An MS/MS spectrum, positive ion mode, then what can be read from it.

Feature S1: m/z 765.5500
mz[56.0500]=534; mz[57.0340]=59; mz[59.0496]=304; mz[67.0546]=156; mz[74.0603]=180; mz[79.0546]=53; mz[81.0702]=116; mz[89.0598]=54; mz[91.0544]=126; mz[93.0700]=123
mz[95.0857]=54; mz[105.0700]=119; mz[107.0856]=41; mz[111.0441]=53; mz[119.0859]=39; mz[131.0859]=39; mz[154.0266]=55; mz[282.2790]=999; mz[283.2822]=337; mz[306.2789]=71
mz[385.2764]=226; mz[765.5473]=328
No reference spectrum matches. Formula: undetermined. Low-mass fragments fit 111.0441 C6H7O2+, 105.0700 C8H9+, 95.0857 C7H11+, 93.0700 C7H9+, 91.0544 C7H7+, 89.0598 C4H9O2+, 81.0702 C6H9+, 79.0546 C6H7+, 74.0603 C3H8NO+, 67.0546 C5H7+, 59.0496 C3H7O+, 57.0340 C3H5O+, 56.0500 C3H6N+. Retention time: 8.8 min.

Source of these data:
Sample origin: Mus musculus
Acquired on: Q Exactive
Sample: material: serum; method: C18 reverse phase, positive mode, Q Exactive; extract: methanol-water (4:1); strain: C57BL/6N; treatment: sleep deprivation
Title: ONR Primary - plasma
MassIVE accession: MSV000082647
